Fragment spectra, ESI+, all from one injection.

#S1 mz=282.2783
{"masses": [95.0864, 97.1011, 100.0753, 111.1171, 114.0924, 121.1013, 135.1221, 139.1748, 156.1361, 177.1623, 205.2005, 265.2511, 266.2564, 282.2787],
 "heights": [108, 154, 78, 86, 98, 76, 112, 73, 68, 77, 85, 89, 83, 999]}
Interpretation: Composition C18H36NO+; not identified further. Retention 445 s.

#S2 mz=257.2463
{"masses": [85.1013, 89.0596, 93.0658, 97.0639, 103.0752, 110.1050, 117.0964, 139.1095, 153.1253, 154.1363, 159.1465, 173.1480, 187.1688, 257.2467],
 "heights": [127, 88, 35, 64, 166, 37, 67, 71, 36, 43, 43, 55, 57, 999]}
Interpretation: Composition C16H33O2+; not identified further. Possibly formed in the source. Retention 468 s.

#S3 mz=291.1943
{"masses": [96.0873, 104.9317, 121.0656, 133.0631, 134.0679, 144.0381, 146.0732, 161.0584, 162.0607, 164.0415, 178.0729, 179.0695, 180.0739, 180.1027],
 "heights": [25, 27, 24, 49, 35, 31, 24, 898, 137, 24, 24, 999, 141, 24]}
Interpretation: Ion formula probably C18H27O3+. This spectrum alone may not be enough to confirm it. Estimated probability 0.65. Retention 439 s.
Annotated peaks: 179.0695 = C10H11O3+; 161.0584 = C10H9O2+

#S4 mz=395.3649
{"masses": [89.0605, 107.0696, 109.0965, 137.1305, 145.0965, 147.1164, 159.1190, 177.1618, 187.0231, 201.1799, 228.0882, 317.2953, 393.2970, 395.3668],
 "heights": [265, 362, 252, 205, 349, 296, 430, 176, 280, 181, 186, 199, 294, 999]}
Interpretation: Ion formula probably C29H47+. This spectrum alone may not be enough to confirm it. Some main peaks are unassigned, so the spectrum may be mixed. Retention 438 s.

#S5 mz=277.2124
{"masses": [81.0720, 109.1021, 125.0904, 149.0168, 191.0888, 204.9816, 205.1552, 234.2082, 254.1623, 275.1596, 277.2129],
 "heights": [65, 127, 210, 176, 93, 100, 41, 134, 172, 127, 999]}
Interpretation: Composition C16H30NaO2+; not identified further. This ion alone may not settle the call. Retention 438 s.

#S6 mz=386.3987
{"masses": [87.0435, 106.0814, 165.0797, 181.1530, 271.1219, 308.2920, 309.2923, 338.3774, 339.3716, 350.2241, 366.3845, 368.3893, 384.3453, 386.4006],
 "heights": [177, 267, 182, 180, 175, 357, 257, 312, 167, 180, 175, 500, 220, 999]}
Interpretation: Ion formula probably C24H52NO2+. Some main peaks are unassigned, so the spectrum may be mixed. Retention 438 s.

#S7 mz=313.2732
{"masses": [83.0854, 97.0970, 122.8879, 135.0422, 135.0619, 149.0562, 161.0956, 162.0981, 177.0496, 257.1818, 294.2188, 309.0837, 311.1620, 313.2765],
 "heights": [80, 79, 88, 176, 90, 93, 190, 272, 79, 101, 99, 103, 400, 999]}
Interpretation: Small ions: 83.0854 C6H11+. Retention 442 s.

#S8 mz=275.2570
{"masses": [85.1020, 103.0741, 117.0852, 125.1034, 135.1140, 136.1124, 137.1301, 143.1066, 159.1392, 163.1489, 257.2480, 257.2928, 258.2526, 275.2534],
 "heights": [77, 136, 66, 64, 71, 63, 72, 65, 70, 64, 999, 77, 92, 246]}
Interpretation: Ion formula probably C16H35O3+. Possibly formed in the source. Estimated probability 0.83. Retention 467 s.
Annotated peaks: 257.2480 = C16H33O2+ (H2O lost); 143.1066 = C8H15O2+; 103.0741 = C5H11O2+; 85.1020 = C6H13+

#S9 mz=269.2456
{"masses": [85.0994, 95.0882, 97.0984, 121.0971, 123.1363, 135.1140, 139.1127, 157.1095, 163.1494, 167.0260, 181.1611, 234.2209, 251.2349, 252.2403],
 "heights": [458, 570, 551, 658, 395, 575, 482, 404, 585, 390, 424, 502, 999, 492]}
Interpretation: Losses from the precursor: H2O to 251.2349. Retention 456 s.

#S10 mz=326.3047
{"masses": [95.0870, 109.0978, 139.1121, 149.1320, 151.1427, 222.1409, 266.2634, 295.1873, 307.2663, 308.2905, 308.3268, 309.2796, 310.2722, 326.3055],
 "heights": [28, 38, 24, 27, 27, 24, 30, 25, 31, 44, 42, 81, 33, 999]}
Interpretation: Composition C20H40NO2+; not identified further. Retention 425 s.

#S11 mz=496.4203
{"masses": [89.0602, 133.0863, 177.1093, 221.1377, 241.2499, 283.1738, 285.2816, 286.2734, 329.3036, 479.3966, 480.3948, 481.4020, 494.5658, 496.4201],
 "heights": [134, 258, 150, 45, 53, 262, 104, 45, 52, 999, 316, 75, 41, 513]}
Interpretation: Ion formula probably C26H58NO7+. A better scan would help confirm this. Retention 450 s.

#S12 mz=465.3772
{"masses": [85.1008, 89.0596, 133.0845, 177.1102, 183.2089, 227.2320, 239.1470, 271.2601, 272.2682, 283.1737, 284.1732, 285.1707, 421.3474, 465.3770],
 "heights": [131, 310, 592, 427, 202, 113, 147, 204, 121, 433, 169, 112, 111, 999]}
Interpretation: Likely formula C25H52O7 ([M+H]+, ion C25H53O7+). Retention 422 s.

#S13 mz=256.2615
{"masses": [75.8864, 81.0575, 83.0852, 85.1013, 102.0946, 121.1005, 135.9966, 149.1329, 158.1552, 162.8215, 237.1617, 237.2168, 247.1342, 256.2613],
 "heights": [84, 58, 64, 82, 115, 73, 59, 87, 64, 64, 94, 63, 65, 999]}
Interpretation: Ion formula probably C16H34NO+. A better scan would help confirm this. Retention 435 s.

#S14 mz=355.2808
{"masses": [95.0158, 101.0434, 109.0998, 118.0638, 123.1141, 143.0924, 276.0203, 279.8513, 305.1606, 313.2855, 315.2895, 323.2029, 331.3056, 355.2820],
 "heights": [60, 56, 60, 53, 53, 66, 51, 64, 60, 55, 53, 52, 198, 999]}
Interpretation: Ion formula probably C21H39O4+. A better scan would help confirm this. Retention 432 s.

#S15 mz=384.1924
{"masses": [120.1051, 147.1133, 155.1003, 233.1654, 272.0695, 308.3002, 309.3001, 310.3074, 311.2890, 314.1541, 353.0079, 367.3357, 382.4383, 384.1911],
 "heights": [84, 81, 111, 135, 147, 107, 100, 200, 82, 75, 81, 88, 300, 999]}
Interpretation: Ion formula probably C24H27NNaO2+. This ion alone may not settle the call. Retention 449 s.

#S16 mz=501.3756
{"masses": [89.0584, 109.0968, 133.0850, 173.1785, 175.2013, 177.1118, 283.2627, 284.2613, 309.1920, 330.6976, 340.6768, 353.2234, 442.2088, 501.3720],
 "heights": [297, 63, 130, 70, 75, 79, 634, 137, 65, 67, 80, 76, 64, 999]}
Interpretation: Ion formula probably C26H54NaO7+. This ion alone may not settle the call. Estimated probability 0.75. Retention 452 s.
Annotated peaks: 501.3720 = precursor; 309.1920 = C14H29O7+; 283.2627 = C18H35O2+

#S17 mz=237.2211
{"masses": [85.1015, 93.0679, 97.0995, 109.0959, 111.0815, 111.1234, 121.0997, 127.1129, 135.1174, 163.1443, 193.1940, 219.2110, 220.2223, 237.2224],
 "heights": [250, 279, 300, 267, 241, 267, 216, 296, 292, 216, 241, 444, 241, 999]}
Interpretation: Composition C16H29O+; not identified further. Retention 438 s.

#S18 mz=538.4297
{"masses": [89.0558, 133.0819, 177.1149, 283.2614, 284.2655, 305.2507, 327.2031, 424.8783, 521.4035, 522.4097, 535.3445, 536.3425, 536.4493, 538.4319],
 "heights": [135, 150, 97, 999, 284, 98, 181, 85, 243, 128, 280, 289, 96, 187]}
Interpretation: Ion formula probably C28H60NO8+. Estimated probability 0.64. Retention 468 s.
Annotated peaks: 538.4319 = precursor; 521.4035 = C28H57O8+ (NH3 lost); 283.2614 = C18H35O2+

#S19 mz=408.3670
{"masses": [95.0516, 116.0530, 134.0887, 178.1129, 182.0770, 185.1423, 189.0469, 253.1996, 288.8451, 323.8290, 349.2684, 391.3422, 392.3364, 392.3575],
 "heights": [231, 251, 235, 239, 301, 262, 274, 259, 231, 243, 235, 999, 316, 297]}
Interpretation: Ion formula probably C22H50NO5+. A better scan would help confirm this. Some main peaks are unassigned, so the spectrum may be mixed. Retention 454 s.

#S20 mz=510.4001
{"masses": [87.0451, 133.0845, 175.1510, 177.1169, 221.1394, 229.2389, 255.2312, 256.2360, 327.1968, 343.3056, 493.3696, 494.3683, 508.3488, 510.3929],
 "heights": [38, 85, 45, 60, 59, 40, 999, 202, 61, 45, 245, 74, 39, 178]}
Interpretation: Tentatively CCCCCCCCCCCCCC(=O)OCCOCCOCCOCCOCCOCCO or a related isomer (C26H52O8, [M+NH4]+). Class: Fatty Acyls. Estimated probability 0.53. Retention 430 s.
Annotated peaks: 510.3929 = precursor; 494.3683 = C25H52NO8+ (CH4 lost); 493.3696 = C26H53O8+ (NH3 lost); 255.2312 = C16H31O2+; 133.0845 = C6H13O3+
Ranked candidates for C26H52O8 [M+NH4]+: CCCCCCCCCCCCCC(=O)OCCOCCOCCOCCOCCOCCO: 53%; not listed: 47%

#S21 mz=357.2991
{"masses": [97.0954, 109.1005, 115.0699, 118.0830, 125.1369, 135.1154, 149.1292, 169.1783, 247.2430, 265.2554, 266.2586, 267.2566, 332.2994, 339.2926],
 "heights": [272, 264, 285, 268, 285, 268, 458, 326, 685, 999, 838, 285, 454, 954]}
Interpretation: Composition C21H41O4+; not identified further. Some main peaks are unassigned, so the spectrum may be mixed. Retention 451 s.

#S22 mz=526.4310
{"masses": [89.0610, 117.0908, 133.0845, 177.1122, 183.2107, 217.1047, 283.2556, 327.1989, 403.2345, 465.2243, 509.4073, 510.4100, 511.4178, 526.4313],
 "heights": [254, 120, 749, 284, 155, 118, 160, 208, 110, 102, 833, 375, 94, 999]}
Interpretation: Ion formula probably C27H60NO8+. This ion alone may not settle the call. Retention 418 s.

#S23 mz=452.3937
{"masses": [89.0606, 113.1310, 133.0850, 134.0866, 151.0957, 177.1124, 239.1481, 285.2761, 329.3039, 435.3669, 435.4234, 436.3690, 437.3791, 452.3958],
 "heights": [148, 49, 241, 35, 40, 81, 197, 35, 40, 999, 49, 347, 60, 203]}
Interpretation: Tentatively CCCCCCCCCCCCCCOCCOCCOCCOCCOCCO or a related isomer (C24H50O6, [M+NH4]+). Class: Organooxygen compounds. Estimated probability 0.63. Retention 450 s.
Annotated peaks: 452.3958 = precursor; 435.3669 = C24H51O6+ (NH3 lost); 239.1481 = C10H23O6+; 151.0957 = C6H15O4+; 113.1310 = C8H17+
Ranked candidates for C24H50O6 [M+NH4]+: CCCCCCCCCCCCCCOCCOCCOCCOCCOCCO: 63%; not listed: 37%

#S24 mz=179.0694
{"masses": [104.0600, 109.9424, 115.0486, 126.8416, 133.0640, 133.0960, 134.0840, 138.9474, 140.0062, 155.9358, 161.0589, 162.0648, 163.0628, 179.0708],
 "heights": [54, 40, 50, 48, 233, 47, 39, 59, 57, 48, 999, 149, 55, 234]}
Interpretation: Ion formula probably C10H11O3+. Possibly formed in the source. Estimated probability 0.67. Retention 439 s.
Annotated peaks: 179.0708 = precursor; 161.0589 = C10H9O2+ (H2O lost); 133.0640 = C9H9O+ (CH2O2 lost)

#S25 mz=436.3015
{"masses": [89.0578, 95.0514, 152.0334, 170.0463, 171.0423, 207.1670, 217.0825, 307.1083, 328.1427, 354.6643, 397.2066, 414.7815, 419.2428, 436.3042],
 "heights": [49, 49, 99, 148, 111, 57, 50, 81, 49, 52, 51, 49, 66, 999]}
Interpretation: Ion formula probably C23H43NNaO5+. Retention 434 s.

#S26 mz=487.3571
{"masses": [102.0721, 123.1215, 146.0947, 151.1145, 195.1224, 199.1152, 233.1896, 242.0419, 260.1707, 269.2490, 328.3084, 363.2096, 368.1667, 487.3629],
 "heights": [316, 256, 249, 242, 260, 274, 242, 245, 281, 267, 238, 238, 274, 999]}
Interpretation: Ion formula probably C25H52NaO7+. This ion alone may not settle the call. Retention 433 s.

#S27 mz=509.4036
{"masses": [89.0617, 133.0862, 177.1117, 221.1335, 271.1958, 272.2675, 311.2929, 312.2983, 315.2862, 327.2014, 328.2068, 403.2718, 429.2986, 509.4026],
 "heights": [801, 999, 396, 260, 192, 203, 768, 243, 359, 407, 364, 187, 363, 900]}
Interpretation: Ion formula probably C27H57O8+. Retention 421 s.

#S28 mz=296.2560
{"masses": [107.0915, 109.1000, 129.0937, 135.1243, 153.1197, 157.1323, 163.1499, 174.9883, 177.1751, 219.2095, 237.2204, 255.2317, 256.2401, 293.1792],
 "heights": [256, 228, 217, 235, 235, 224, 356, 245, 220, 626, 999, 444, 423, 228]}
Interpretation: Ion formula probably C18H34NO2+. A better scan would help confirm this. Some main peaks are unassigned, so the spectrum may be mixed. Retention 438 s.

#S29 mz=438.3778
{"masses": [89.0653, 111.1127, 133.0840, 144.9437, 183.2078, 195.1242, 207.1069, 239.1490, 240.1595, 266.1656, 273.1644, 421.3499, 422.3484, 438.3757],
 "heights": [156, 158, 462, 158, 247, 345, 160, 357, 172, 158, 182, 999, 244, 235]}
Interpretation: Composition C23H52NO6+; not identified further. A better scan would help confirm this. Retention 431 s.

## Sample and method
Species: Homo sapiens
Mass spectrometer: maXis
Preparation in this study: Moist swabs (50% ethanol) extracted in ethanol-water 1:1; reverse phase C18 LC, positive electrospray on a maXis Impact HD QTOF; amitriptyline as internal standard.
Clinical group: healthy
Method: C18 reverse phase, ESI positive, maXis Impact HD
Material: skin swab, ring finger
Extract: ethanol-water (1:1)
Data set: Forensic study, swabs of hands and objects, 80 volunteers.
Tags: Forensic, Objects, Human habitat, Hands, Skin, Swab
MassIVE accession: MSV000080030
